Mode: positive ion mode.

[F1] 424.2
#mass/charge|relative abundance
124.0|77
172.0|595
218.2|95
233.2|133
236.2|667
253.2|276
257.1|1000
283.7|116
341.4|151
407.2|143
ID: Tentative composition C18H34NO10+. This scan alone may not settle the call. RT 6.4 min.

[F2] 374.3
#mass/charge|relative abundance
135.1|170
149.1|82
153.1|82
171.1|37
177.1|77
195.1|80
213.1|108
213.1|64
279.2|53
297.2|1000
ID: Tentative composition C19H36NO6+. This scan alone may not settle the call. RT 6.6 min.

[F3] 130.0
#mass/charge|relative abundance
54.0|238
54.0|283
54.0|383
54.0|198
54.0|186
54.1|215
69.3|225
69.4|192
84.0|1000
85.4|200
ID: Tentative composition C5H8NO3+. This scan alone may not settle the call. RT 7.6 min.

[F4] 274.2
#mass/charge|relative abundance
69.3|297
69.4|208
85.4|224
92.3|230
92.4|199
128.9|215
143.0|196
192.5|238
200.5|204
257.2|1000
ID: Tentative composition C14H28NO2S+. This scan alone may not settle the call. RT 8.4 min.

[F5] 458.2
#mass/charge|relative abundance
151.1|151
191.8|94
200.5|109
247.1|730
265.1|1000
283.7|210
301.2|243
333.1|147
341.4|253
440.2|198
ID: Ion C21H32NO10+, likely [M+NH4]+ of C21H28O10; structure open. This scan alone may not settle the call. RT 6.0 min.

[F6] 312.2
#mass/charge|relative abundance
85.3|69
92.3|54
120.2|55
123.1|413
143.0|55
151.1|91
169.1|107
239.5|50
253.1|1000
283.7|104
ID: Composition C17H30NO4+; not identified further. This scan alone may not settle the call. RT 7.0 min.

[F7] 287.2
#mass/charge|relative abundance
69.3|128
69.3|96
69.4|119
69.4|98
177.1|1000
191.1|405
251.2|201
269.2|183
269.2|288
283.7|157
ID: Composition C16H31O4+; not identified further. This scan alone may not settle the call. RT 8.5 min.

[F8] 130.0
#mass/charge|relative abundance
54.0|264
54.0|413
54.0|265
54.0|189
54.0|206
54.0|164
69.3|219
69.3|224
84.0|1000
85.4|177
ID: Tentative composition C5H8NO3+. This scan alone may not settle the call. RT 8.5 min.

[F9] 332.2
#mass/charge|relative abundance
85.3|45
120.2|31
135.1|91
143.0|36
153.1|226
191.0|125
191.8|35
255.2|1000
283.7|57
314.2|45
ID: Tentative composition C17H34NO5+. This scan alone may not settle the call. RT 6.0 min.

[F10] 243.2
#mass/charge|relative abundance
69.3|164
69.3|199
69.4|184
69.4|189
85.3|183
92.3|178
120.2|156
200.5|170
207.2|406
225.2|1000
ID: Composition C14H27O3+; not identified further. This scan alone may not settle the call. RT 8.1 min.

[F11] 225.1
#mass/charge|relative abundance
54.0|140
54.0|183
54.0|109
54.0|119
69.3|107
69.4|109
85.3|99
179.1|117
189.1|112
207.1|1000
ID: [M+H]+ of C12H16O4; best candidate, uncertain: Olivetolcarboxylic acid, CCCCCc1cc(O)cc(O)c1C(=O)O. This scan alone may not settle the call. RT 5.9 min.
Candidates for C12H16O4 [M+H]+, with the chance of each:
- Olivetolcarboxylic acid, CCCCCc1cc(O)cc(O)c1C(=O)O, p=0.51
- Xylaolide A, CCC1CCC(O)=C2C=C(CO)C(=O)OC21, p=0.03
- CCCCc1cc(OC)cc(O)c1C(=O)O (in silico), p=0.03
- other, p=0.43

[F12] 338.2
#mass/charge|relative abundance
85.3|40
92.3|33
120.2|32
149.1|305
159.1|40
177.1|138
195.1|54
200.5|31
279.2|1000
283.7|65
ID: Tentative composition C19H32NO4+. This scan alone may not settle the call. RT 7.9 min.

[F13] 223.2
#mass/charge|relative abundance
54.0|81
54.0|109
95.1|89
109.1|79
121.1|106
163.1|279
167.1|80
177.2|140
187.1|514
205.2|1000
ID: Ion C14H23O2+, likely [M+H]+ of C14H22O2; structure open. This scan alone may not settle the call. RT 7.6 min.

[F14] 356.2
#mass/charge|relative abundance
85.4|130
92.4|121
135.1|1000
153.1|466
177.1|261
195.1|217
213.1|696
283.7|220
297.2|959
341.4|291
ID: Tentative composition C19H34NO5+. This scan alone may not settle the call. RT 7.6 min.

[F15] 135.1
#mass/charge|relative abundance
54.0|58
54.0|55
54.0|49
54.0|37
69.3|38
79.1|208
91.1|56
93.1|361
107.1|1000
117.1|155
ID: Tentative composition C10H15+. This scan alone may not settle the call. RT 6.5 min.
Candidates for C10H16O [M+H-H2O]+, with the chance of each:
- Carveol, C=C(C)C1CC=C(C)C(O)C1, p=0.19
- other, p=0.81

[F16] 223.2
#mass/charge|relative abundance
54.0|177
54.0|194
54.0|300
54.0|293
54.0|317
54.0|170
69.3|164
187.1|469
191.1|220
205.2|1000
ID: Composition C14H23O2+; not identified further. This scan alone may not settle the call. RT 8.4 min.

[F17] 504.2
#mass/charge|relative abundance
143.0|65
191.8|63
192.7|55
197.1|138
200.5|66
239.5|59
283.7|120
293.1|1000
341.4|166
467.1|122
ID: Tentative composition C22H34NO12+. This scan alone may not settle the call. RT 6.4 min.

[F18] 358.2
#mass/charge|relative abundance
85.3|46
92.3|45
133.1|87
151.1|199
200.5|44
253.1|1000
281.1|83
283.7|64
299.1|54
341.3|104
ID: Tentative composition C18H32NO6+. This scan alone may not settle the call. RT 6.3 min.

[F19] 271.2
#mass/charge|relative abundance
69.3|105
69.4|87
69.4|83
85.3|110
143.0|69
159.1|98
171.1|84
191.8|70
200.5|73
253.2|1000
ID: Composition C19H27O+; not identified further. This scan alone may not settle the call. RT 7.4 min.
Candidates, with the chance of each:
- Androsta-3,5-dien-17-one, CC12CCC3C(CC=C4C=CCCC43C)C1CCC2=O as [M+H]+, p=0.12
- CC1=CC2=CCC3C(CCC4(C)C(=O)CCC34)C2CC1 as [M+H]+, p=0.08
- CC12CCCCC1=CCC1C2=CCC2(C)C(=O)CCC12 as [M+H]+, p=0.05
- Dehydroepiandrosterone, CC12CCC3C(CC=C4CC(O)CCC43C)C1CCC2=O as [M+H-H2O]+, p=0.04
- other, p=0.71

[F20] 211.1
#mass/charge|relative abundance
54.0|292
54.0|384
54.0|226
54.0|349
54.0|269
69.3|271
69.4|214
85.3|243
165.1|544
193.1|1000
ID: Composition C12H19O3+; not identified further. This scan alone may not settle the call. RT 6.9 min.

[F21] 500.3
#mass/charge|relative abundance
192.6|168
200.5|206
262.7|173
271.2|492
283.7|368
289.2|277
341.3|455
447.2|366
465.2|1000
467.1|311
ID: Composition C25H42NO9+; not identified further. This scan alone may not settle the call. RT 7.4 min.

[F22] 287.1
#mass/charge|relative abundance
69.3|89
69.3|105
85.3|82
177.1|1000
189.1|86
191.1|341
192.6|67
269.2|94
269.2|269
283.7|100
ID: Tentative composition C9H21O6P2+. This scan alone may not settle the call. RT 7.5 min.
Candidates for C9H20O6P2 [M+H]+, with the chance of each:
- CCC1(COP(C)(=O)OC)COP(C)(=O)OC1, p=0.24
- other, p=0.76

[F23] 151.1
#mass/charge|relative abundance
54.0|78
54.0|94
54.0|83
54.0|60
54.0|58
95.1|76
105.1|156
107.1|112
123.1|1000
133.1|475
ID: Ion C9H11O2+, likely [M+H]+ of C9H10O2; structure open. This scan alone may not settle the call. RT 6.3 min.
Candidates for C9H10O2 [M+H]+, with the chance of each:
- 2-Methoxy-4-vinylphenol, C=Cc1ccc(O)c(OC)c1, p=0.21
- 4-ethylidene-2-methoxycyclohexa-2,5-dien-1-one, CC=C1C=CC(=O)C(OC)=C1, p=0.08
- 5-ethylidene-3-methoxy-4-methylidenecyclopent-2-en-1-one, C=C1C(OC)=CC(=O)C1=CC, p=0.04
- other, p=0.67

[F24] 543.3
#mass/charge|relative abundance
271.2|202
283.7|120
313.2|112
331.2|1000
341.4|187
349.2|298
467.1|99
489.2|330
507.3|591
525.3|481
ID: Ion C27H43O11+, likely [M+H]+ of C27H42O11; structure open. This scan alone may not settle the call. RT 7.0 min.
Candidates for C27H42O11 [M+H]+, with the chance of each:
- Cortolone-3-glucuronide, CC12CC(OC3OC(C(=O)O)C(O)C(O)C3O)CCC1CCC1C2C(=O)CC2(C)C1CCC2(O)C(O)CO, p=0.16
- CC12CCC(OC3OC(C(=O)O)C(O)C(O)C3O)CC1CCC1C2C(=O)CC2(C)C1CCC2(O)C(O)CO, p=0.07
- other, p=0.77

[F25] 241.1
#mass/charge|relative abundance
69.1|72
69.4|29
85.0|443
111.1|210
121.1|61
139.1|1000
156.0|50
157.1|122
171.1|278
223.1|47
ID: Tentative composition C13H21O4+. This scan alone may not settle the call. RT 7.1 min.

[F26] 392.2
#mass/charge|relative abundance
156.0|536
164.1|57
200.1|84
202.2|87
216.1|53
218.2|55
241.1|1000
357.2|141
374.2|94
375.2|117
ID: [M+H]+ of C20H29N3O3S; best candidate, uncertain: CC(C)CN(CC(O)C(N)Cc1ccccc1)S(=O)(=O)c1ccc(N)cc1. Class: Benzene and substituted derivatives. This scan alone may not settle the call. RT 8.2 min.
Candidates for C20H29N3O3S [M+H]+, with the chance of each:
- CC(C)CN(CC(O)C(N)Cc1ccccc1)S(=O)(=O)c1ccc(N)cc1, p=0.66
- other, p=0.34

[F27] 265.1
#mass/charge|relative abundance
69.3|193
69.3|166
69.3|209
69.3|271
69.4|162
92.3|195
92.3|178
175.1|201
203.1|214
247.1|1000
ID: Tentative composition C15H21O4+. This scan alone may not settle the call. RT 6.1 min.

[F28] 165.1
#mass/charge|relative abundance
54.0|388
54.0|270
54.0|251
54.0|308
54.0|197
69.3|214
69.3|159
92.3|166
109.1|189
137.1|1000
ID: Composition C10H13O2+; not identified further. This scan alone may not settle the call. RT 8.4 min.

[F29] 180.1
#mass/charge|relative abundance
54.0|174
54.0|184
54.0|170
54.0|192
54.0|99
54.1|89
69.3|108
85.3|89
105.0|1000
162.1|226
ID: Composition C9H10NO3+; not identified further. This scan alone may not settle the call. RT 6.9 min.

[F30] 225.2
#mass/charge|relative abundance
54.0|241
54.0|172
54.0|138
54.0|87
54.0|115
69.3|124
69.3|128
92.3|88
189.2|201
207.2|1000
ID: Ion C14H25O2+, likely [M+H]+ of C14H24O2; structure open. This scan alone may not settle the call. RT 8.4 min.

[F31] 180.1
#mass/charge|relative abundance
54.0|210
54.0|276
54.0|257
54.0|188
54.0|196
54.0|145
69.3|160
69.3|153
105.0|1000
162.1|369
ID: Composition C9H10NO3+; not identified further. This scan alone may not settle the call. RT 7.8 min.

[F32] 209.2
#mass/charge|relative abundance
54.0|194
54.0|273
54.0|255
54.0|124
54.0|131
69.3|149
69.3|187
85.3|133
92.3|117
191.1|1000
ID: Composition C13H21O2+; not identified further. This scan alone may not settle the call. RT 7.8 min.

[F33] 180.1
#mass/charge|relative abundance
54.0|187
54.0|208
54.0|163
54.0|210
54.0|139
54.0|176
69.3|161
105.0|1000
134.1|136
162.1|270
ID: Composition C9H10NO3+; not identified further. This scan alone may not settle the call. RT 6.2 min.

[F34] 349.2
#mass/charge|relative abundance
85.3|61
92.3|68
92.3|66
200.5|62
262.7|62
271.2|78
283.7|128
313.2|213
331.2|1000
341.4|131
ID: Ion C21H33O4+, likely [M+H]+ of C21H32O4; structure open. This scan alone may not settle the call. RT 6.7 min.
Candidates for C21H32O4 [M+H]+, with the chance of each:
- CC(=O)C1(O)CCC2C3CCC4CC(O)CCC4(C)C3C(=O)CC21C, p=0.32
- Alfadolone, CC12CC(=O)C3C(CCC4CC(O)CCC43C)C1CCC2C(=O)CO, p=0.25
- other, p=0.43

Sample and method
Organism or sample type: Homo sapiens
Acquired on: LTQ Orbitrap
Time: 24 h
Method: positive ionization, DDA, LTQ Orbitrap
Treatment: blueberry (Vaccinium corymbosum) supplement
Material: urine
Dataset: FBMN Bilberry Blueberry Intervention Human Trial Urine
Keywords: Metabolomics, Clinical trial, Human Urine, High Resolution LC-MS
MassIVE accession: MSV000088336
